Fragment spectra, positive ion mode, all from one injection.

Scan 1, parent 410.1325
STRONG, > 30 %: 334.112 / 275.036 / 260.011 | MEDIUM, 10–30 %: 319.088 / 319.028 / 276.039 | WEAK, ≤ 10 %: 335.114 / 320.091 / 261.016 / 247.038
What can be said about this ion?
Formula: undetermined. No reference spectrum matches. Retention time: 1.6 min.

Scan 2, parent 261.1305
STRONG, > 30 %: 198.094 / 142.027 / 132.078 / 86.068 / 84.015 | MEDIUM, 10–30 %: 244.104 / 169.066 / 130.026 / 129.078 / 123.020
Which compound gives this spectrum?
Losses from the precursor: NH3 to 244.104. Formula: undetermined. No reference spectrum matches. Retention time: 1.0 min.

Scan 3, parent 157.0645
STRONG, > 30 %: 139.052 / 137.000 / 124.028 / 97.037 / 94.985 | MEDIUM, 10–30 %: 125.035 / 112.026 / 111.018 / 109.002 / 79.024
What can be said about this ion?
Formula: undetermined. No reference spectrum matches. Retention time: 1.1 min.

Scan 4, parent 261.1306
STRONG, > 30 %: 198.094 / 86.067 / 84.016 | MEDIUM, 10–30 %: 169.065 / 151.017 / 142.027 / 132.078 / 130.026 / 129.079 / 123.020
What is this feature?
Formula: undetermined. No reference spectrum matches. Retention time: 1.1 min.

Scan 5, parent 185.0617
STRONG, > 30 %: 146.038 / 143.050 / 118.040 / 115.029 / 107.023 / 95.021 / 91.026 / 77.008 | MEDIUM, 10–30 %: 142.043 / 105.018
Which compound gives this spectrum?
Losses from the precursor: C2H2O to 143.050. Formula: undetermined. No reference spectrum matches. Retention time: 1.0 min.

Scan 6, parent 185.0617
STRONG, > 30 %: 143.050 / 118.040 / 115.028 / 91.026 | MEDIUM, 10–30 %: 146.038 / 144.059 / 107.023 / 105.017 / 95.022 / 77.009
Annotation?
Losses from the precursor: C2H2O to 143.050. Formula: undetermined. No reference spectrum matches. Retention time: 0.9 min.

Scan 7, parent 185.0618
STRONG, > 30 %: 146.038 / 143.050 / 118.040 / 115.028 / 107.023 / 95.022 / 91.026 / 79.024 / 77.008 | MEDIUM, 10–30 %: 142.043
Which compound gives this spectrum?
Losses from the precursor: C2H2O to 143.050. Formula: undetermined. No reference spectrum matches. Retention time: 0.9 min.

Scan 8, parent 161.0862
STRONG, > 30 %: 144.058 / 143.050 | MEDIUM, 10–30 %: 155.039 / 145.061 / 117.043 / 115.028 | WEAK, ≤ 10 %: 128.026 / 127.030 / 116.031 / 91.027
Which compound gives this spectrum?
Probably not a sample metabolite as such: calcium adduct ion, CaC6H17O2+. Retention time: 1.3 min.

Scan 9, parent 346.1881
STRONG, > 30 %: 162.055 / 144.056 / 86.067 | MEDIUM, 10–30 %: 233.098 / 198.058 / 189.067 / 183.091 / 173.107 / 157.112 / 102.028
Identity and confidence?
Tentative composition C17H24N5O3+. Retention time: 1.3 min.
Fragment ions: 144.056: C8H6N3+; 162.055: C9H8NO2+ (loss of C8H16N4O); 173.107: C11H13N2+ (loss of C6H11N3O3); 183.091: C12H11N2+ (loss of C5H13N3O3)

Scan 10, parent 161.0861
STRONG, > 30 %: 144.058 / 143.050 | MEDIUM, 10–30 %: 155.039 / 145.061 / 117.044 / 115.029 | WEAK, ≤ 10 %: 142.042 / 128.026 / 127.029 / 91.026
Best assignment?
Probably not a sample metabolite as such: calcium adduct ion, CaC6H17O2+. Retention time: 1.3 min.

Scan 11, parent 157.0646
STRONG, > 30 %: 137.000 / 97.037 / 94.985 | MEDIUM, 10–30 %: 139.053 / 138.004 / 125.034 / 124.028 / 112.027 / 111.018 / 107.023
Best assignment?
Losses from the precursor: H2O to 139.053. Formula: undetermined. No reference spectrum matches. Retention time: 1.0 min.

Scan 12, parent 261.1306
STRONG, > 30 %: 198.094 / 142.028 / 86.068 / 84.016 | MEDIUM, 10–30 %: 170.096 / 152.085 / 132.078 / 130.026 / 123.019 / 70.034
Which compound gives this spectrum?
By mass alone: 123.019 C5H3N2O2+. Formula: undetermined. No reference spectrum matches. Retention time: 1.1 min.

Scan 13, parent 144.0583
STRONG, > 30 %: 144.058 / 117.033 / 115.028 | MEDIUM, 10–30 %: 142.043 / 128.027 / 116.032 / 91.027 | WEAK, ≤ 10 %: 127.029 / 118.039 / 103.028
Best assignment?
Formula: undetermined. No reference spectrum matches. Retention time: 1.2 min.

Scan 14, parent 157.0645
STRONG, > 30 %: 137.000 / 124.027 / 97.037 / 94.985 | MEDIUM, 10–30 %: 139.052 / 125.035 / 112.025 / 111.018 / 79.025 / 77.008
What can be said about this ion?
Losses from the precursor: H2O to 139.052. Formula: undetermined. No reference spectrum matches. Retention time: 1.1 min.

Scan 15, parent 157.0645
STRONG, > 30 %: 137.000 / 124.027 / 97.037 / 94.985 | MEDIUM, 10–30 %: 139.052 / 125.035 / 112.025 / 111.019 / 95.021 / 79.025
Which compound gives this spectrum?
Losses from the precursor: H2O to 139.052. Formula: undetermined. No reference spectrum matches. Retention time: 1.1 min.

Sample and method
Species: Pycnoporellus fulgens
Acquired on: impact HD
Material: mushroom fruiting body tissue
Setting: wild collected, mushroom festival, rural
Extract: methanol
Data set: Mount Pisgah Mushrooms 2019 Samples
Repository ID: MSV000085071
